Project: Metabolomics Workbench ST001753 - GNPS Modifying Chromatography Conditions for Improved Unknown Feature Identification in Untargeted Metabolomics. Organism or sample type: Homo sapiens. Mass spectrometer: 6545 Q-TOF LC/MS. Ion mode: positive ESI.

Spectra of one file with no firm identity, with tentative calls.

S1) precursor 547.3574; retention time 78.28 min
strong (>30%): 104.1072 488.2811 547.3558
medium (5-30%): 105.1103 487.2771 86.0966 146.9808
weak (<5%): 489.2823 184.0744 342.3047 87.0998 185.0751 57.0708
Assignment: Mass differences fit C3H9N to 488.2811. Low-mass fragments fit 104.1072 C5H14NO+, 86.0966 C5H12N+. Often a marker: 104.1072 (choline); isomers are possible. No formula scored well. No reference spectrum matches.

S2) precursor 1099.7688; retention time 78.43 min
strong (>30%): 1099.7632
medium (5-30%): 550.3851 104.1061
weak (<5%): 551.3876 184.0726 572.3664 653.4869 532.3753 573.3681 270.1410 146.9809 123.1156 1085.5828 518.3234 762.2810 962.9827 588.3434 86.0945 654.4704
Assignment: Ion formula C56H113N2O14P2+; adduct and structure open. Another ion of the same compound would help confirm this.

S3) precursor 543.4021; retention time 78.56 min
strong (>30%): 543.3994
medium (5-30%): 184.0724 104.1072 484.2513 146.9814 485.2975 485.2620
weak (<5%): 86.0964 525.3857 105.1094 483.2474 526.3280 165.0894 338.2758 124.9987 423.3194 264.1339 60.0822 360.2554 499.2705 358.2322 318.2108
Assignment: Low-mass fragments fit 104.1072 C5H14NO+, 86.0964 C5H12N+. Often a marker: 104.1072 (choline); isomers are possible. No formula scored well. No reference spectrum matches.

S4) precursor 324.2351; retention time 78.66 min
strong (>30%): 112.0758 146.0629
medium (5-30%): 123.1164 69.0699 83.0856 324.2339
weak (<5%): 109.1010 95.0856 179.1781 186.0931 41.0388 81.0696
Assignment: Best ion formula, uncertain: C19H34NOS+.
Assigned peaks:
324.2339: precursor
146.0629: C6H12NOS+
123.1164: C9H15+
112.0758: C6H10NO+
109.1010: C8H13+
83.0856: C6H11+
69.0699: C5H9+

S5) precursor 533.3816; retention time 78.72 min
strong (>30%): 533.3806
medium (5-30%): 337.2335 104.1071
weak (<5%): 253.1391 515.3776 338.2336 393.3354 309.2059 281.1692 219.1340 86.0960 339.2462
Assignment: Low-mass fragments fit 104.1071 C5H14NO+, 86.0960 C5H12N+. Often a marker: 104.1071 (choline); isomers are possible. No formula scored well. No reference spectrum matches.

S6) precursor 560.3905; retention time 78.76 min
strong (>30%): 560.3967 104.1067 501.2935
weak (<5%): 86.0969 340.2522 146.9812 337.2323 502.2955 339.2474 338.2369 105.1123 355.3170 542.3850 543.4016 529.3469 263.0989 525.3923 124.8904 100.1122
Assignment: Low-mass fragments fit 104.1067 C5H14NO+, 86.0969 C5H12N+. Often a marker: 104.1067 (choline); isomers are possible. No formula scored well. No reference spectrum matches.

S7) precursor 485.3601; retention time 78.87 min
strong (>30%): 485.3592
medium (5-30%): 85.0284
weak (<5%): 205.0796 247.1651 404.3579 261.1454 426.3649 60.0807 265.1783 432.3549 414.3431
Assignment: Low-mass fragments fit 85.0284 C4H5O2+, 60.0807 C3H10N+. Often a marker: 85.0284 (the acylcarnitine marker); isomers are possible. No formula scored well. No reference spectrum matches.

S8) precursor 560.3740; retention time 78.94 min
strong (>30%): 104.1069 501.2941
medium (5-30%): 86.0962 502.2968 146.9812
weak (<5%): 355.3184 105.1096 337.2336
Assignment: Low-mass fragments fit 104.1069 C5H14NO+, 86.0962 C5H12N+. Often a marker: 104.1069 (choline); isomers are possible. Tentative formulas, best first: C36H50NO4+ (score 0.32, explains 88%). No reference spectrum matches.

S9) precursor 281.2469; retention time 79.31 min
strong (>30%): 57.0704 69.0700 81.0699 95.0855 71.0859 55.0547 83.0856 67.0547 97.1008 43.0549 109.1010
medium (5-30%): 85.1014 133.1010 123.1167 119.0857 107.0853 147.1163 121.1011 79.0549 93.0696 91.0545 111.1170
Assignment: Ion formula C18H33O2+; adduct and structure open. A better scan would help confirm this.
Assigned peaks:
147.1163: C11H15+
133.1010: C10H13+
123.1167: C9H15+
121.1011: C9H13+
119.0857: C9H11+
111.1170: C8H15+
109.1010: C8H13+
107.0853: C8H11+
97.1008: C7H13+
95.0855: C7H11+
93.0696: C7H9+
91.0545: C7H7+
85.1014: C6H13+
83.0856: C6H11+
81.0699: C6H9+
79.0549: C6H7+
71.0859: C5H11+
69.0700: C5H9+
67.0547: C5H7+
57.0704: C4H9+
55.0547: C4H7+
43.0549: C3H7+

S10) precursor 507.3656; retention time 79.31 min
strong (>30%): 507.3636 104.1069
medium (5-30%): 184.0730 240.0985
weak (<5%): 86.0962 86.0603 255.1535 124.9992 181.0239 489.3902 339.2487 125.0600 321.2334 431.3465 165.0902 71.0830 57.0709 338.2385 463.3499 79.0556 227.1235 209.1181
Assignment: Low-mass fragments fit 104.1069 C5H14NO+, 86.0962 C5H12N+, 86.0603 C4H8NO+. Often a marker: 104.1069 (choline); isomers are possible. Tentative formulas, best first: C25H51N2O8+ (score 0.13, explains 89%). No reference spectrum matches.

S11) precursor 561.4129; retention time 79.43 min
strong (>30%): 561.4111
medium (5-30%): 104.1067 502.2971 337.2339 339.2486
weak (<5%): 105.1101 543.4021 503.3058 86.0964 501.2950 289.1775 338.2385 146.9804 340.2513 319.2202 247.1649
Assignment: Mass differences fit H2O to 543.4021. Low-mass fragments fit 104.1067 C5H14NO+, 86.0964 C5H12N+. Often a marker: 104.1067 (choline); isomers are possible. No formula scored well. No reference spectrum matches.

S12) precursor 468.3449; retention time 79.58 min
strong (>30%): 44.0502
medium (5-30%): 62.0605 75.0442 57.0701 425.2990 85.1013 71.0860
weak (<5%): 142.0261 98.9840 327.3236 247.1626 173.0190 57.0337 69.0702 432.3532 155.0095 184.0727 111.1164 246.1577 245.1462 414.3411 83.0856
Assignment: Low-mass fragments fit 85.1013 C6H13+, 75.0442 C3H7O2+, 71.0860 C5H11+, 62.0605 C2H8NO+, 57.0701 C4H9+, 44.0502 C2H6N+. Tentative formulas, best first: C23H51NO6P+ (score 0.41, explains 95%). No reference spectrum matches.

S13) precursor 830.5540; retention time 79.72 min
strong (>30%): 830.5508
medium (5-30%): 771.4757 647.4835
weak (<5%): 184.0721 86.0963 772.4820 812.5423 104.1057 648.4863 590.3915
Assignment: Ion C42H82NNaO11P+, likely [M+Na]+ of C42H82NO11P; structure open. Another ion of the same compound would help confirm this.
Assigned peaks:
830.5508: precursor
812.5423: C42H80NNaO10P+ (H2O lost)
771.4757: C39H73NaO11P+ (C3H9N lost)
104.1057: C5H14NO+
86.0963: C5H12N+

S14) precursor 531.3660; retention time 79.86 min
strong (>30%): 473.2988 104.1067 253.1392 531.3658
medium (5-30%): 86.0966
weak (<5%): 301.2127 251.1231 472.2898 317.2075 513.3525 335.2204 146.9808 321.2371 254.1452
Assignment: Low-mass fragments fit 104.1067 C5H14NO+, 86.0966 C5H12N+. Often a marker: 104.1067 (choline); isomers are possible. Tentative formulas, best first: C27H51N2O8+ (score 0.26, explains 97%). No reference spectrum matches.

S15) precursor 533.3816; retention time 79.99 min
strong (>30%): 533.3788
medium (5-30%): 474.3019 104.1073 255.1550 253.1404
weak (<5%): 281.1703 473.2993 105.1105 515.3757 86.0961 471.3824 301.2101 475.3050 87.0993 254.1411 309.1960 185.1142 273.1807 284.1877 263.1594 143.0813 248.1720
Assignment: Low-mass fragments fit 104.1073 C5H14NO+, 86.0961 C5H12N+. Often a marker: 104.1073 (choline); isomers are possible. No formula scored well. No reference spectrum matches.

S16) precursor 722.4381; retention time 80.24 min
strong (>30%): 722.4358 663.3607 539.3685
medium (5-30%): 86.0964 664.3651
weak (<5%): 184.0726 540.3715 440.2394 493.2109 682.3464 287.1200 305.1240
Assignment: Mass differences fit C3H9N to 663.3607. Low-mass fragments fit 86.0964 C5H12N+. No formula scored well. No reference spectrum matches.

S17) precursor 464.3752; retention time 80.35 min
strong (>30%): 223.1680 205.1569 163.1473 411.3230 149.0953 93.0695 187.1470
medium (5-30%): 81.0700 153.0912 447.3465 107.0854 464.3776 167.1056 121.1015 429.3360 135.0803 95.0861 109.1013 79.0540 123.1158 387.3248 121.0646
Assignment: Best ion formula, uncertain: C28H50NO4+.
Assigned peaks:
464.3776: precursor
447.3465: C28H47O4+ (NH3 lost)
429.3360: C28H45O3+ (H2O + NH3 lost)
411.3230: C28H43O2+ (2 H2O + NH3 lost)
387.3248: C26H43O2+ (C2H7NO2 lost)
223.1680: C14H23O2+
205.1569: C14H21O+
187.1470: C14H19+
167.1056: C10H15O2+
163.1473: C12H19+
153.0912: C9H13O2+
149.0953: C10H13O+
135.0803: C9H11O+
123.1158: C9H15+
121.1015: C9H13+
121.0646: C8H9O+
109.1013: C8H13+
107.0854: C8H11+
95.0861: C7H11+
93.0695: C7H9+
81.0700: C6H9+
79.0540: C6H7+

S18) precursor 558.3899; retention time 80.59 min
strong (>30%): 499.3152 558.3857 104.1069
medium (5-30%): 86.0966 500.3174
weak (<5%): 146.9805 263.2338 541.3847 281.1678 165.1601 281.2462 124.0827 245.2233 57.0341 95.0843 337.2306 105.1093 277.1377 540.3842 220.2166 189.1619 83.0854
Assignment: Ion C28H58NNaO6P+, likely [M+Na]+ of C28H58NO6P; structure open. Class: Glycerophospholipids.
Assigned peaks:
558.3857: precursor
499.3152: C25H49NaO6P+ (C3H9N lost)
104.1069: C5H14NO+
86.0966: C5H12N+

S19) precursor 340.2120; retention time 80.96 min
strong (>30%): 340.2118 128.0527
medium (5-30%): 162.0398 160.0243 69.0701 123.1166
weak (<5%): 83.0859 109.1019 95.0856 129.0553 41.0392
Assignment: Low-mass fragments fit 123.1166 C9H15+, 69.0701 C5H9+. No formula scored well. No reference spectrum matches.

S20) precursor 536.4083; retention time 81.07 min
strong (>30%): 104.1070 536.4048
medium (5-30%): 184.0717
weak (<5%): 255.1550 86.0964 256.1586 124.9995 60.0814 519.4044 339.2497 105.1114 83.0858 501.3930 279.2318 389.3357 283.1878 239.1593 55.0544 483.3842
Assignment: Likely the lipid LPC O-20:1 (C28H58NO6P, [M+H]+).
Assigned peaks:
536.4048: precursor
184.0717: C5H15NO4P+
104.1070: C5H14NO+
86.0964: C5H12N+

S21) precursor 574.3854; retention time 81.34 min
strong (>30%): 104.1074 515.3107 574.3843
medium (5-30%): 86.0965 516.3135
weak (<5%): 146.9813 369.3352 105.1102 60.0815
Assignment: Likely the lipid PC O-20:0 (C28H58NO7P, [M+Na]+). Another ion of the same compound would help confirm this.
Assigned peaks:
574.3843: precursor
515.3107: C25H49NaO7P+ (C3H9N lost)
146.9813: C2H5NaO4P+
104.1074: C5H14NO+
86.0965: C5H12N+

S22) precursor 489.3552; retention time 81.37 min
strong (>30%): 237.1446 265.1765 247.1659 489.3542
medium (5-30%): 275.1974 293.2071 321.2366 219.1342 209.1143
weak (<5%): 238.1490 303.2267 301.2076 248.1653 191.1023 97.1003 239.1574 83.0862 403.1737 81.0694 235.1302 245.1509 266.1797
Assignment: Tentative formulas, best first: C25H49N2O7+ (score 0.12, explains 92%). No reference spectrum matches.
